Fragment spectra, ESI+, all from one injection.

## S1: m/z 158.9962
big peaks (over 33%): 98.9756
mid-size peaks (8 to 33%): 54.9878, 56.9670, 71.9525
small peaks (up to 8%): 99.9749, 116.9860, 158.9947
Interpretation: Likely inorganic or metal-containing ion. Confidence 0.80. tR 11.7 min.

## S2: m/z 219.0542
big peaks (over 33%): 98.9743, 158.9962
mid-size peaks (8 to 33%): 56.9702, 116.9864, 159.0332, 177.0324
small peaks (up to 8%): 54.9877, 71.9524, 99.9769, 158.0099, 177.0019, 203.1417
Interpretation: Likely metal adduct ion. Confidence 0.60. tR 11.5 min.

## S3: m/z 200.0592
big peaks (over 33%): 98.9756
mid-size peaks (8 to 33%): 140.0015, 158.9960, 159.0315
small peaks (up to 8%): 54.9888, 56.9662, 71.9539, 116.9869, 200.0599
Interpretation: Likely calcium adduct ion: CaC7H14NO3+. Confidence 0.58. tR 11.5 min.

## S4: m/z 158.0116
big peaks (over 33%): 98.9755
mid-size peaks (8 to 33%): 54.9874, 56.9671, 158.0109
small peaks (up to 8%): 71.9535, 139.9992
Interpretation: Likely inorganic or metal-containing ion. Confidence 0.80. tR 18.1 min.

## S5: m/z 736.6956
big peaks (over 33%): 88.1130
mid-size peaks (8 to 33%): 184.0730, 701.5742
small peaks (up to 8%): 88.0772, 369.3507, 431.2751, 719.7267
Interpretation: Ion formula probably C50H90NO2+. A better scan would help confirm this. Confidence 0.86. tR 10.7 min.
Annotated peaks: m/z 369.3507 C27H45+

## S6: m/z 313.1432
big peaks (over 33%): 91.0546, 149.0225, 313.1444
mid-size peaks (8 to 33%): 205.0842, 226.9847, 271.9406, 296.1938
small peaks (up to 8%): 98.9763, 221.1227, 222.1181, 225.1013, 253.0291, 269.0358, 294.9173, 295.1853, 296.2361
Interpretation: Ion formula probably C19H21O4+. The call may need more than this one scan. Confidence 0.60. tR 11.8 min.
Annotated peaks: m/z 313.1444 C19H21O4+ (precursor) | m/z 149.0225 C8H5O3+ loss of C11H16O | m/z 91.0546 C7H7+
Ranked candidates for C19H20O4 [M+H]+: Benzyl butyl phthalate, CCCCOC(=O)c1ccccc1C(=O)OCc1ccccc1 48% | something else 52%

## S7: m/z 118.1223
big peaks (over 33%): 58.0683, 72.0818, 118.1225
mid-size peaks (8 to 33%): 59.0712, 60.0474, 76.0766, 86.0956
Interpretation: Composition C6H16NO+; not identified further. Likely class: Organonitrogen compounds. Confidence 1.00. tR 11.6 min.
Annotated peaks: m/z 118.1225 C6H16NO+ (precursor) | m/z 86.0956 C5H12N+ loss of CH4O | m/z 76.0766 C3H10NO+ loss of C3H6 | m/z 72.0818 C4H10N+ loss of C2H6O

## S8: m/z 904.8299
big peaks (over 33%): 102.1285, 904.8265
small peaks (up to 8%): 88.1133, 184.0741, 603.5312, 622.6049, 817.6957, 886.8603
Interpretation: Ion formula probably C57H110NO6+. A better scan would help confirm this. Confidence 0.70. tR 10.2 min.
Annotated peaks: m/z 904.8265 C57H110NO6+ (precursor) | m/z 603.5312 C39H71O4+

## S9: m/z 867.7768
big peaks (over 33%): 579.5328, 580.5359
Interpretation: Composition C55H104NaO5+; not identified further. This ion alone may not settle the call. tR 11.0 min.

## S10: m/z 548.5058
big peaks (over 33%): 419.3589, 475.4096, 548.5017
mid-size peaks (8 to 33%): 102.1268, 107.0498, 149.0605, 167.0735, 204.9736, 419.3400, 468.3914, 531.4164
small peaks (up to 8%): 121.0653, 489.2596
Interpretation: Ion formula probably C35H66NO3+. A better scan would help confirm this. tR 11.4 min.

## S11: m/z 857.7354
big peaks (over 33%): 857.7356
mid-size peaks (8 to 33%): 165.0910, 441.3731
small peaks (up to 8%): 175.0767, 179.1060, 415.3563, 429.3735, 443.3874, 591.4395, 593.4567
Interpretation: Ion formula probably C58H97O4+. Confidence 0.73. tR 10.9 min.
Annotated peaks: m/z 857.7356 C58H97O4+ (precursor) | m/z 591.4395 C39H59O4+ | m/z 443.3874 C30H51O2+ | m/z 441.3731 C30H49O2+ | m/z 429.3735 C29H49O2+ | m/z 415.3563 C28H47O2+ | m/z 179.1060 C11H15O2+ | m/z 165.0910 C10H13O2+

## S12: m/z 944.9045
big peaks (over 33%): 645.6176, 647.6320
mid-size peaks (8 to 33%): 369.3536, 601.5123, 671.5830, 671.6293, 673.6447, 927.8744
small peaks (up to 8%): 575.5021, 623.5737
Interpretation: Ion formula probably C61H118NO5+. tR 11.5 min.
Annotated peaks: m/z 927.8744 C61H115O5+ loss of NH3 | m/z 673.6447 C45H85O3+ | m/z 671.6293 C45H83O3+ | m/z 647.6320 C43H83O3+ | m/z 645.6176 C43H81O3+ | m/z 575.5021 C37H67O4+ | m/z 369.3536 C27H45+

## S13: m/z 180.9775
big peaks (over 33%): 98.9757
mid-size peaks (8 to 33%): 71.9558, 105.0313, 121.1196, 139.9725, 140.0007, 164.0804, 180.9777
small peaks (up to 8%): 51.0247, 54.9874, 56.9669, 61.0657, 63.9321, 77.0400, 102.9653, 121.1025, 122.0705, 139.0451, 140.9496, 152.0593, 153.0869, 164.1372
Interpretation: Likely inorganic or metal-containing ion. A better scan would help confirm this. Confidence 0.72. tR 11.8 min.

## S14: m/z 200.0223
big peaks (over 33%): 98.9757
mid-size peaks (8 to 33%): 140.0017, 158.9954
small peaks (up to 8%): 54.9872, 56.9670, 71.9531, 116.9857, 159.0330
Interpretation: Likely calcium adduct ion: CaC6H10NO4+. Confidence 0.80. tR 18.1 min.

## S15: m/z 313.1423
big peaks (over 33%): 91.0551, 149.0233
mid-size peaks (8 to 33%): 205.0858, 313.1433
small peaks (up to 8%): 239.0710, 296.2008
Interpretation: [M+H]+ of C19H20O4; probably Benzyl butyl phthalate, CCCCOC(=O)c1ccccc1C(=O)OCc1ccccc1 or a near isomer. Likely class: Benzene and substituted derivatives. Confidence 0.81. tR 18.0 min.
Annotated peaks: m/z 313.1433 C19H21O4+ (precursor) | m/z 239.0710 C15H11O3+ loss of C4H10O | m/z 205.0858 C12H13O3+ loss of C7H8O | m/z 149.0233 C8H5O3+ loss of C11H16O | m/z 91.0551 C7H7+
Ranked candidates for C19H20O4 [M+H]+: Benzyl butyl phthalate, CCCCOC(=O)c1ccccc1C(=O)OCc1ccccc1 45% | something else 55%

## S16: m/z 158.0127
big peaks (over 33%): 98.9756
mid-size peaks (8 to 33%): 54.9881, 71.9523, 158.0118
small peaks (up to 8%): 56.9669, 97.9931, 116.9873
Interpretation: Likely inorganic or metal-containing ion. Confidence 0.80. tR 11.7 min.

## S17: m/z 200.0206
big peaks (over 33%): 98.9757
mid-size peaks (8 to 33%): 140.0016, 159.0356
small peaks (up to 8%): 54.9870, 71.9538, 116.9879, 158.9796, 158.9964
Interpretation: Likely calcium adduct ion: CaC6H10NO4+. Confidence 0.80. tR 11.2 min.

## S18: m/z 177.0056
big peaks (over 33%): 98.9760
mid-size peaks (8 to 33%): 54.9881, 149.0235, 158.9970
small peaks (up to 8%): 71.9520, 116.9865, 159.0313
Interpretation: Likely metal adduct ion. Confidence 0.59. tR 18.1 min.

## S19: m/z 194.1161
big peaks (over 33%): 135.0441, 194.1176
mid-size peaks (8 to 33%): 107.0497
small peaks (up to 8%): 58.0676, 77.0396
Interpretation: [M]+ of C11H16NO2; best candidate, uncertain: (4-carboxyphenyl)methyl-trimethylazanium, C[N+](C)(C)Cc1ccc(C(=O)O)cc1. Confidence 0.56. tR 17.8 min.
Annotated peaks: m/z 194.1176 C11H16NO2+ (precursor) | m/z 135.0441 C8H7O2+ loss of C3H9N | m/z 107.0497 C7H7O+ loss of C4H9NO | m/z 77.0396 C6H5+ loss of C5H11NO2
Ranked candidates for C11H16NO2 [M]+: (4-carboxyphenyl)methyl-trimethylazanium, C[N+](C)(C)Cc1ccc(C(=O)O)cc1 56% | (3-carboxyphenyl)methyl-trimethylazanium, C[N+](C)(C)Cc1cccc(C(=O)O)c1 6% | something else 38%

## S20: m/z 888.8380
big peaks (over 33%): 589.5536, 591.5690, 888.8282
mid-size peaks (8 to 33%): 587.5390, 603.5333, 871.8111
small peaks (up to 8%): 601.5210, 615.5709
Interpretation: Neutral losses: NH3 to 871.8111. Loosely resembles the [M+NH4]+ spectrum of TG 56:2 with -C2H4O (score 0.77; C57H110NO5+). tR 11.0 min.

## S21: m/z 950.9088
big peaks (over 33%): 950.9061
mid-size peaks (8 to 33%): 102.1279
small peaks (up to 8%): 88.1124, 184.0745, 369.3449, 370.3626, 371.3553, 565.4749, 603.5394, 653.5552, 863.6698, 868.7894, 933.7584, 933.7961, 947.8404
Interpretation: Ion formula probably C60H120NO6+. A better scan would help confirm this. Confidence 0.82. tR 11.1 min.

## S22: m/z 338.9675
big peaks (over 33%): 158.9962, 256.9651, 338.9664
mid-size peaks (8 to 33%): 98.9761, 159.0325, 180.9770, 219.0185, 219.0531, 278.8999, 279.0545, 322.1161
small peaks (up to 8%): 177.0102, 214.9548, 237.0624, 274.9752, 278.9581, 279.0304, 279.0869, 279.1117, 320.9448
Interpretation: Likely inorganic or metal-containing ion. Confidence 0.80. tR 12.0 min.

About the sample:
Source: Homo sapiens
Clinical group: Coats disease
Project: Metabolomics Workbench ST000669 - GNPS - Characterization of Retinal Exudates in Coats Disease - lipid profile
Repository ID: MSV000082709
